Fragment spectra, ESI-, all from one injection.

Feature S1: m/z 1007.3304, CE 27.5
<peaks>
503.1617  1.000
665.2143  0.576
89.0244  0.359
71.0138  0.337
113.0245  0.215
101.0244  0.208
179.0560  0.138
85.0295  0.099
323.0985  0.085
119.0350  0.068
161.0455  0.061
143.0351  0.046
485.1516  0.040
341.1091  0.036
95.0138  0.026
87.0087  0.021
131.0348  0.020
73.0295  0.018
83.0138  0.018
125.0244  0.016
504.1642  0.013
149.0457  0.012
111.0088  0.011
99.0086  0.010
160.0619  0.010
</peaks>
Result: The ion at 503.1617 would be the monomer if this is a proton-bound dimer. Fragments with one fitting formula: 161.0455 C6H9O5-, 119.0350 C4H7O4-, 113.0245 C5H5O3-, 101.0244 C4H5O3-, 89.0244 C3H5O3-, 85.0295 C4H5O2-, 71.0138 C3H3O2-.

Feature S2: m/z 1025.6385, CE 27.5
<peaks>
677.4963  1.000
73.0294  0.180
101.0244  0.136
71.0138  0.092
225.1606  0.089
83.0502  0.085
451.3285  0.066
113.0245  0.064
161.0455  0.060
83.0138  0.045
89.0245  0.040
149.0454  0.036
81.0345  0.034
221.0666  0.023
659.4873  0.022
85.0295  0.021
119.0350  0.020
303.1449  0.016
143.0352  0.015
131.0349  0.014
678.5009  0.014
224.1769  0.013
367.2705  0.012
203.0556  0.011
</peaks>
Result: Fragments with one fitting formula: 113.0245 C5H5O3-, 101.0244 C4H5O3-, 83.0502 C5H7O-, 73.0294 C3H5O2-, 71.0138 C3H3O2-.

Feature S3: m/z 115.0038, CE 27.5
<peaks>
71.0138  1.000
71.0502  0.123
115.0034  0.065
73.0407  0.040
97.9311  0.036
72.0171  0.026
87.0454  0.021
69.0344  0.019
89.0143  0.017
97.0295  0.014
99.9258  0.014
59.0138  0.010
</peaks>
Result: Ion formula probably C4H3O4-. The call may need more than this one scan. Estimated probability 0.74.
Fragment ions: 71.0138 = C3H3O2-; 115.0034 = precursor
Structure candidates for C4H4O4 [M-H]-, most likely first: 0.20 Fumaric acid, O=C(O)C=CC(=O)O; 0.03 2-methyl-3-oxooxirane-2-carboxylic acid, CC1(C(=O)O)OC1=O; 0.77 other

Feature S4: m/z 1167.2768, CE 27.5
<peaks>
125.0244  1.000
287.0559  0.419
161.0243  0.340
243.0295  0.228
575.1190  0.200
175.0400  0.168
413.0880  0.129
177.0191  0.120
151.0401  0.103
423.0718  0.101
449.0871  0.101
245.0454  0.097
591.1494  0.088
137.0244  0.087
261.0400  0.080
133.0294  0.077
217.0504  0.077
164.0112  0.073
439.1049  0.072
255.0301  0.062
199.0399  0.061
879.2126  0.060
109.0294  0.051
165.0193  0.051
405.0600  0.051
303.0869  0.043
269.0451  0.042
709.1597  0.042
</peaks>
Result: Fragments with one fitting formula: 125.0244 C6H5O3-, 109.0294 C6H5O2-.

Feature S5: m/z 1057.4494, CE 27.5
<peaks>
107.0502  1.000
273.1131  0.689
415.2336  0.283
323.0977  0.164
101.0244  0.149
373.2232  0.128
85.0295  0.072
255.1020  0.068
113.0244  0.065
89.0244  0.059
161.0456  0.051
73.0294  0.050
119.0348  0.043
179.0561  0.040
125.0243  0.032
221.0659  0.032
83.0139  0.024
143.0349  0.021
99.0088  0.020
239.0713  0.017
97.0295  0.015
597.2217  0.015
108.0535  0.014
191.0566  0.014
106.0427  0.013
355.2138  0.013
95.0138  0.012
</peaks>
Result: Fragments with one fitting formula: 161.0456 C6H9O5-, 113.0244 C5H5O3-, 107.0502 C7H7O-, 101.0244 C4H5O3-, 89.0244 C3H5O3-, 85.0295 C4H5O2-.

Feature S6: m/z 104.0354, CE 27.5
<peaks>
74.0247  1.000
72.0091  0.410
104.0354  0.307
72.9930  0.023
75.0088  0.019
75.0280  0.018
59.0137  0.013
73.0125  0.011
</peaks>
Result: Likely SERINE, NC(CO)C(=O)O (C3H7NO3, [M-H]-). Likely class: Carboxylic acids and derivatives. Estimated probability 0.88.
Fragment ions: 72.0091 = C2H2NO2-; 74.0247 = C2H4NO2- glycinate; 104.0354 = precursor
Structure candidates for C3H7NO3 [M-H]-, most likely first: 0.88 SERINE, NC(CO)C(=O)O; 0.12 other

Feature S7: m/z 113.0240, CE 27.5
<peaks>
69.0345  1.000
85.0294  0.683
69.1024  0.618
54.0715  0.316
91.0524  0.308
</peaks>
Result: Ion formula probably C5H5O3-. Estimated probability 0.64.
Fragment ions: 69.0345 = C4H5O-; 85.0294 = C4H5O2-

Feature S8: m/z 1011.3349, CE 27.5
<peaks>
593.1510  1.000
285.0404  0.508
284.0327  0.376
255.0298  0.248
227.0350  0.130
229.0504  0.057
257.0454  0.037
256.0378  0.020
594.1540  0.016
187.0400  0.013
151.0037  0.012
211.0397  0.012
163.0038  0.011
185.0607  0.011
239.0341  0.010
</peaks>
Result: Ion formula probably C46H59O25-. Estimated probability 0.51.
Fragment ions: 227.0350 = C13H7O4-; 229.0504 = C13H9O4-; 284.0327 = C15H8O6-•; 285.0404 = C15H9O6-; 593.1510 = C27H29O15-

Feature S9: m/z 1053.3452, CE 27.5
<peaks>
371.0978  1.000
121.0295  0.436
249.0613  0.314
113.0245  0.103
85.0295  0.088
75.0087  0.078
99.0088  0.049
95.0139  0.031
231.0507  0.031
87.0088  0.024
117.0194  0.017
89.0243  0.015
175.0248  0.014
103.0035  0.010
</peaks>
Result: Ion C48H61O26-, likely [M-H]- of C48H62O26; structure open. Estimated probability 0.79.
Fragment ions: 75.0087 = C2H3O3-; 85.0295 = C4H5O2-; 99.0088 = C4H3O3-; 113.0245 = C5H5O3-; 121.0295 = C7H5O2-; 249.0613 = C9H13O8-; 371.0978 = C16H19O10-
Structure candidates for C48H62O26 [M-H]-, most likely first: 0.09 COc1c2c(c(O)c3c4c(c(C)cc13)C1OC3(C(OC)OC)OC1C(OC1CC(O)C(O)(C(C)OC5OC(C(=O)O)C(O)C(O)C5O)C(C)O1)(O4)C31CO1)C(=O)C(O)CC2OC1COC(C)(OC(C)=O)C(C)(O)C1 (in silico); 0.04 COc1c2c(c(O)c3c4c(c(C)cc13)C1OC3(C(OC)OC)OC1C(OC1CC(OC5OC(C(=O)O)C(O)C(O)C5O)C(O)(C(C)O)C(C)O1)(O4)C31CO1)C(=O)C(O)CC2OC1CC(C)(O)C(OC(C)=O)C(C)O1 (in silico); 0.87 other

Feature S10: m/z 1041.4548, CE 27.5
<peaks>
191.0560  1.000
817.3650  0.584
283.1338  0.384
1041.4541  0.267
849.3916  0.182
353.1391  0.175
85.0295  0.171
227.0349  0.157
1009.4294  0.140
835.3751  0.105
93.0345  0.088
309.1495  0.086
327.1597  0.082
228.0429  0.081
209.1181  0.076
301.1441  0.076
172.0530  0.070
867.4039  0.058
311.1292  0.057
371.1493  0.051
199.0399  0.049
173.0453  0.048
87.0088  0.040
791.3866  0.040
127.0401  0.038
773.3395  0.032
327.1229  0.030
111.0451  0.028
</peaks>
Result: Mass differences fit CH4O to 1009.4294. Fragments with one fitting formula: 93.0345 C6H5O-, 85.0295 C4H5O2-.

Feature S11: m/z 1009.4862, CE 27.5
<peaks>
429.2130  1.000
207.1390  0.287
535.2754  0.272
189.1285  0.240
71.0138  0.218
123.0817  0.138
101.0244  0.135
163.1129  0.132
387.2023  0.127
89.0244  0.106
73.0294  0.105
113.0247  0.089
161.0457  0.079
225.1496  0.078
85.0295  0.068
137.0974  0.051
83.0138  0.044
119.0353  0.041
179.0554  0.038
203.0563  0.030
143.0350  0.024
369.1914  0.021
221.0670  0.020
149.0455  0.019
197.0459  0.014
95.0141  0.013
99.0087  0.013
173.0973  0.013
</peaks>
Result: Ion formula probably C47H77O23-. Estimated probability 0.63.
Fragment ions: 71.0138 = C3H3O2-; 73.0294 = C3H5O2-; 83.0138 = C4H3O2-; 85.0295 = C4H5O2-; 89.0244 = C3H5O3-; 101.0244 = C4H5O3-; 113.0247 = C5H5O3-; 119.0353 = C4H7O4-; 123.0817 = C8H11O-; 137.0974 = C9H13O-; 161.0457 = C6H9O5-; 163.1129 = C11H15O-; 189.1285 = C13H17O-; 207.1390 = C13H19O2-; 225.1496 = C13H21O3-; 387.2023 = C19H31O8-; 429.2130 = C21H33O9-

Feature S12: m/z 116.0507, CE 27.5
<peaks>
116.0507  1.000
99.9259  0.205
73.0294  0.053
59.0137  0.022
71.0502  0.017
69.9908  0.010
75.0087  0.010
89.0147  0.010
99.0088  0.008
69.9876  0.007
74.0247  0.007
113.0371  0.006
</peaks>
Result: No confident match or formula.

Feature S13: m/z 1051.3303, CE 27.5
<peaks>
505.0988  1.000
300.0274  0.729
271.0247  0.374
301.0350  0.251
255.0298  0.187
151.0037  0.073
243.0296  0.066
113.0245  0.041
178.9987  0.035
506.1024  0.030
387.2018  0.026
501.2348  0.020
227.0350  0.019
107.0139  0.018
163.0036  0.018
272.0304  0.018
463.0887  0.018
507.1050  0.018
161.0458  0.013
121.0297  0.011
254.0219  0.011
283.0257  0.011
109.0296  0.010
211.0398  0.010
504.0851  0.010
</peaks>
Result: Ion formula probably C48H59O26-. Estimated probability 0.64.
Fragment ions: 113.0245 = C5H5O3-; 243.0296 = C13H7O5-; 300.0274 = C15H8O7-•; 301.0350 = C15H9O7-; 505.0988 = C23H21O13-

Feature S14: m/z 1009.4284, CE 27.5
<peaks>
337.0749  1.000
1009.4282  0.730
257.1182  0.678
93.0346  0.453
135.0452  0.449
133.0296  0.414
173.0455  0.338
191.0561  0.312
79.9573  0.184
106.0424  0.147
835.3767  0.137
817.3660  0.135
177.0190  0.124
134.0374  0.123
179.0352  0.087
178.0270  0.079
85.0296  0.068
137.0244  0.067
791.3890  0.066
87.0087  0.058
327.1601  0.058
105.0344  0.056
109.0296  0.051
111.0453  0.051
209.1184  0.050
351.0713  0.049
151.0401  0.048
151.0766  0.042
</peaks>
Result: Fragments with one fitting formula: 111.0453 C6H7O2-, 109.0296 C6H5O2-, 93.0346 C6H5O-, 87.0087 C3H3O3-, 85.0296 C4H5O2-.

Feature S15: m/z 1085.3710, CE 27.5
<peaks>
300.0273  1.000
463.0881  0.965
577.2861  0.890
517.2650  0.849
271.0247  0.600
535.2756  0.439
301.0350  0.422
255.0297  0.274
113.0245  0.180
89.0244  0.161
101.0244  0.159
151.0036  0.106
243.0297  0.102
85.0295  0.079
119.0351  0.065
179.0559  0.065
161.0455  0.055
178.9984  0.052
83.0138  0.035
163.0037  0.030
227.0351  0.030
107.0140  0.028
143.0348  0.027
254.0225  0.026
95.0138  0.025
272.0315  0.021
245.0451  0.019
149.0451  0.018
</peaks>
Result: Fragments with one fitting formula: 161.0455 C6H9O5-, 119.0351 C4H7O4-, 113.0245 C5H5O3-, 101.0244 C4H5O3-, 89.0244 C3H5O3-, 85.0295 C4H5O2-.

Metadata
Study organism: Stemona japonica
Acquired on: Q Exactive
Dataset: Reference metabolome of Stemona japonica, several tissues, redundant spectra removed
